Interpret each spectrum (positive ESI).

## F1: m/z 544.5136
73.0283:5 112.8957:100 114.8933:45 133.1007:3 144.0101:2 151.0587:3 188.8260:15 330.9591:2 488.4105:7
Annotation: Reads as inorganic or metal-containing ion.

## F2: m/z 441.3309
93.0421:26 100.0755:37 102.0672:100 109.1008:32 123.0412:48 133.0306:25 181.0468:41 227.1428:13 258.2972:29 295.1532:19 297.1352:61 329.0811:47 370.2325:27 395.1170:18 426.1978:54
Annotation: Small ions: 109.1008 C8H13+, 100.0755 C5H10NO+. No formula scored well. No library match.

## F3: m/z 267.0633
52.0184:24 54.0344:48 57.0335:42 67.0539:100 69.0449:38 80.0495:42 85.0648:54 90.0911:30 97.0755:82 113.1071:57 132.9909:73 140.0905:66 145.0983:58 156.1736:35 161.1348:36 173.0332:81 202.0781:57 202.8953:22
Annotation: Small ions: 113.1071 C6H13N2+, 97.0755 C5H9N2+, 90.0911 C4H12NO+, 85.0648 C5H9O+, 80.0495 C5H6N+, 69.0449 C3H5N2+, 67.0539 C5H7+, 57.0335 C3H5O+, 54.0344 C3H4N+, 52.0184 C3H2N+. No formula scored well. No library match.

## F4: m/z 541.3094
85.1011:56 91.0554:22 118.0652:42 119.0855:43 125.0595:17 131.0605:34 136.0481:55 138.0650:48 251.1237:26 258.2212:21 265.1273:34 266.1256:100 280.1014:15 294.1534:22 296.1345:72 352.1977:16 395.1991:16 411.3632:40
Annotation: Small ions: 131.0605 C8H7N2+, 125.0595 C7H9O2+, 119.0855 C9H11+, 118.0652 C8H8N+, 85.1011 C6H13+. No formula scored well. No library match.

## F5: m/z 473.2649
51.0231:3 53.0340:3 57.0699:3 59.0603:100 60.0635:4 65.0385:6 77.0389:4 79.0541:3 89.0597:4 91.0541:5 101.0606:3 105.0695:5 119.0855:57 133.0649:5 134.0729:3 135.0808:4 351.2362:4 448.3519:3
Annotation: Small ions: 119.0855 C9H11+, 91.0541 C7H7+, 65.0385 C5H5+, 59.0603 C2H7N2+. Ranked ion formulas (unconfirmed): C26H37N2O6+ 0.48. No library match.

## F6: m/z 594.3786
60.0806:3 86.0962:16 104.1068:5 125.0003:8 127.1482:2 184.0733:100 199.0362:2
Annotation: Probably PC 21:1;O, C29H57NO9P, as [M]+.
Annotated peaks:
  86.0962 C5H12N+
  104.1068 C5H14NO+
  125.0003 C2H6O4P+
  184.0733 C5H15NO4P+

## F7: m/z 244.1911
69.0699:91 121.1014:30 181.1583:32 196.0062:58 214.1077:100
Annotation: Best ion formula, uncertain: C13H26NO3+.

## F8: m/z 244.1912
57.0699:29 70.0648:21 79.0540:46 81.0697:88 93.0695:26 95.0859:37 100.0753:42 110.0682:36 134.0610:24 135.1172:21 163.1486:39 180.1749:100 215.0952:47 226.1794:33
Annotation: Likely formula C13H25NO3 ([M+H]+, ion C13H26NO3+).
Annotated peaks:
  57.0699 C4H9+ (C9H17NO3 lost)
  70.0648 C4H8N+ (C9H18O3 lost)
  79.0540 C6H7+ (C7H19NO3 lost)
  81.0697 C6H9+ (C7H17NO3 lost)
  93.0695 C7H9+ (C6H17NO3 lost)
  95.0859 C7H11+ (C6H15NO3 lost)
  100.0753 C5H10NO+ (C8H16O2 lost)
  135.1172 C10H15+ (C3H11NO3 lost)
  163.1486 C12H19+ (CH7NO3 lost)
  180.1749 C12H22N+ (CH2O2 + H2O lost)
  226.1794 C13H24NO2+ (H2O lost)

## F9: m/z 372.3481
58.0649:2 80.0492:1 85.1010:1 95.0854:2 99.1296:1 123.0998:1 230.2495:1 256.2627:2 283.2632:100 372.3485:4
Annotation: [M]+ of C22H46NO3; a weak lead is 2-hexadecanoyloxyethyl-(2-hydroxyethyl)-dimethylazanium, CCCCCCCCCCCCCCCC(=O)OCC[N+](C)(C)CCO or something close to it.
Candidates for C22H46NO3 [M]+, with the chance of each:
  2-hexadecanoyloxyethyl-(2-hydroxyethyl)-dimethylazanium, CCCCCCCCCCCCCCCC(=O)OCC[N+](C)(C)CCO: 0.68
  none of these: 0.32
Annotated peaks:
  283.2632 C18H35O2+ (C4H11NO lost)
  372.3485 precursor

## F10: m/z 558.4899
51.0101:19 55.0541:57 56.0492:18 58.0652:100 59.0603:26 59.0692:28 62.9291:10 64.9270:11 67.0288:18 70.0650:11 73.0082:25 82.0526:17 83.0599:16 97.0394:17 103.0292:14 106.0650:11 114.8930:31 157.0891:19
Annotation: Small ions: 106.0650 C7H8N+, 97.0394 C4H5N2O+, 83.0599 C4H7N2+, 70.0650 C4H8N+, 67.0288 C3H3N2+, 59.0603 C2H7N2+, 58.0652 C3H8N+, 56.0492 C3H6N+, 55.0541 C4H7+. No formula scored well. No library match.

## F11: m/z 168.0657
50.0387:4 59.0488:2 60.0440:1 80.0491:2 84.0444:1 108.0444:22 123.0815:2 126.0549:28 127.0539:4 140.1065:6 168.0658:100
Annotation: Best ion formula, uncertain: C8H10NO3+. This spectrum alone may not be enough to confirm it.
Candidates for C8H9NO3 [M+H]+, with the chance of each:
  3-Hydroxyacetaminophen, CC(=O)Nc1ccc(O)c(O)c1: 0.31
  none of these: 0.69
Annotated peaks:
  59.0488 C3H7O+ (C5H3NO2 lost)
  60.0440 C2H6NO+ (C6H4O2 lost)
  80.0491 C5H6N+ (C3H4O3 lost)
  84.0444 C4H6NO+ (C4H4O2 lost)
  108.0444 C6H6NO+ (C2H4O2 lost)
  126.0549 C6H8NO2+ (C2H2O lost)
  168.0658 precursor

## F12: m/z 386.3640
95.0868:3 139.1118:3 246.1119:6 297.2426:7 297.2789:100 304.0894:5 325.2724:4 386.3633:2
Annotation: Best ion formula, uncertain: C23H48NO3+.
Annotated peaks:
  297.2789 C19H37O2+ (C4H11NO lost)
  386.3633 precursor

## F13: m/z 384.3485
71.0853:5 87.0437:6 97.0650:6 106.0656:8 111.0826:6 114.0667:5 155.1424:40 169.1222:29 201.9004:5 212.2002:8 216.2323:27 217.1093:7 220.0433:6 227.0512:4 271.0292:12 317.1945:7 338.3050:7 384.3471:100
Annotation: Best ion formula, uncertain: C23H46NO3+.
Annotated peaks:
  71.0853 C5H11+
  87.0437 C4H7O2+
  97.0650 C6H9O+
  106.0656 C7H8N+
  155.1424 C10H19O+
  169.1222 C10H17O2+
  212.2002 C13H26NO+ (C10H20O2 lost)
  216.2323 C13H30NO+ (C10H16O2 lost)
  338.3050 C21H40NO2+ (C2H6O lost)
  384.3471 precursor

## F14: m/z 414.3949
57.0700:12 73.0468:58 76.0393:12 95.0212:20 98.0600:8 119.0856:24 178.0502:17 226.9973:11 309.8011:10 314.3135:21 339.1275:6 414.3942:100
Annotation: Small ions: 119.0856 C9H11+, 98.0600 C5H8NO+, 76.0393 C2H6NO2+, 57.0700 C4H9+. No formula scored well. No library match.

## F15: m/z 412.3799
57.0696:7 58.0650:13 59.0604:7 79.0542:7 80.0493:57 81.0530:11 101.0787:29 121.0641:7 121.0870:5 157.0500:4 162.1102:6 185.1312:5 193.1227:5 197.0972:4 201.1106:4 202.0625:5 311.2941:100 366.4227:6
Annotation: Best ion formula, uncertain: C25H50NO3+.
Annotated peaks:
  57.0696 C4H9+
  58.0650 C3H8N+
  79.0542 C6H7+
  80.0493 C5H6N+
  121.0641 C8H9O+
  193.1227 C12H17O2+
  311.2941 C20H39O2+ (C5H11NO lost)

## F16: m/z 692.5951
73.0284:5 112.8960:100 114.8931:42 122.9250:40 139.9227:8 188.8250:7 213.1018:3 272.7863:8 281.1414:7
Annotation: Reads as inorganic or metal-containing ion.

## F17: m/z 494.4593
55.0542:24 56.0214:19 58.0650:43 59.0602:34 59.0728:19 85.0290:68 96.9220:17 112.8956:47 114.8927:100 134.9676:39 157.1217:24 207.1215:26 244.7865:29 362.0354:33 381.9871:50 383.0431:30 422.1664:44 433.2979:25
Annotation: Small ions: 85.0290 C4H5O2+, 59.0602 C2H7N2+, 58.0650 C3H8N+, 55.0542 C4H7+. No formula scored well. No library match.

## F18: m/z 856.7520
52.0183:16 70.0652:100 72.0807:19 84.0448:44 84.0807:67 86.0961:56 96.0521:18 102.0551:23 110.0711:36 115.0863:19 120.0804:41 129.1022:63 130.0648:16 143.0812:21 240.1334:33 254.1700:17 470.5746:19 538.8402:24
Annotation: Small ions: 143.0812 C6H11N2O2+, 130.0648 C9H8N+, 129.1022 C6H13N2O+, 120.0804 C8H10N+, 115.0863 C5H11N2O+, 110.0711 C5H8N3+, 102.0551 C4H8NO2+, 86.0961 C5H12N+, 84.0807 C5H10N+, 84.0448 C4H6NO+, 72.0807 C4H10N+, 70.0652 C4H8N+, 52.0183 C3H2N+. Possible markers: 130.0648 (indole methylene), 120.0804 (phenylalanine immonium), 110.0711 (histidine immonium). No formula scored well. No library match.

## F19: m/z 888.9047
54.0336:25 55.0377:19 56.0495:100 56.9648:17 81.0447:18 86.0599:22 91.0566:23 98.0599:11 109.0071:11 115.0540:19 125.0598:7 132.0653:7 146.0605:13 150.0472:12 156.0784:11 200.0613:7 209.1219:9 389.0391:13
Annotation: Small ions: 132.0653 C5H10NO3+, 125.0598 C7H9O2+, 115.0540 C9H7+, 98.0599 C5H8NO+, 86.0599 C4H8NO+, 81.0447 C4H5N2+, 56.0495 C3H6N+, 54.0336 C3H4N+. No formula scored well. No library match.

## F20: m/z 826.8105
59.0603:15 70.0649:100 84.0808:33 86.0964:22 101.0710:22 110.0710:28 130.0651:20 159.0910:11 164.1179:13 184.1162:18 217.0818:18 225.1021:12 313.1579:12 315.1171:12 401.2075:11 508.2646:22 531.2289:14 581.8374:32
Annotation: Small ions: 164.1179 C9H14N3+, 159.0910 C10H11N2+, 130.0651 C9H8N+, 110.0710 C5H8N3+, 101.0710 C4H9N2O+, 86.0964 C5H12N+, 84.0808 C5H10N+, 70.0649 C4H8N+, 59.0603 C2H7N2+. Possible markers: 130.0651 (indole methylene), 110.0710 (histidine immonium), 86.0964 (leucine or isoleucine immonium). No formula scored well. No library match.

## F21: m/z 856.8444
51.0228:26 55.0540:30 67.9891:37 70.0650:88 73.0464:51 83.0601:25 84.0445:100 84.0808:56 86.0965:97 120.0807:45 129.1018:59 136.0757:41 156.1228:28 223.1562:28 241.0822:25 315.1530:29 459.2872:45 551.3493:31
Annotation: Small ions: 136.0757 C8H10NO+, 120.0807 C8H10N+, 86.0965 C5H12N+, 84.0808 C5H10N+, 84.0445 C4H6NO+, 83.0601 C4H7N2+, 70.0650 C4H8N+, 55.0540 C4H7+, 51.0228 C4H3+. Possible markers: 136.0757 (tyrosine immonium), 120.0807 (phenylalanine immonium), 86.0965 (leucine or isoleucine immonium). No formula scored well. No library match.

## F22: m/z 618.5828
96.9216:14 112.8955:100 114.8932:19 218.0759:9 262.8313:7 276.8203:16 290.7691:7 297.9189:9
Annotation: Reads as inorganic or metal-containing ion.

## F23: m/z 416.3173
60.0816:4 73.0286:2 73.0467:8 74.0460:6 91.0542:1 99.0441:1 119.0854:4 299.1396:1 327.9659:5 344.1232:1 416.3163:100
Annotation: Small ions: 119.0854 C9H11+, 99.0441 C5H7O2+, 91.0542 C7H7+, 73.0286 C3H5O2+. No formula scored well. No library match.

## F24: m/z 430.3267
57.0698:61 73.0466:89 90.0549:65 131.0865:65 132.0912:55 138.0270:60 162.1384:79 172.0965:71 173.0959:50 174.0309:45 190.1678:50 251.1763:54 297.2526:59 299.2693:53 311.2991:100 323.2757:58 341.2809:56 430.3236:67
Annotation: Small ions: 90.0549 C3H8NO2+, 57.0698 C4H9+. No formula scored well. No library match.

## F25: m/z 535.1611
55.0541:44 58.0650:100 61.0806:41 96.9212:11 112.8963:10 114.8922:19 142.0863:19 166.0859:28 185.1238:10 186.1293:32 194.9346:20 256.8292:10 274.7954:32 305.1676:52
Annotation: Small ions: 142.0863 C7H12NO2+, 58.0650 C3H8N+, 55.0541 C4H7+. No formula scored well. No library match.
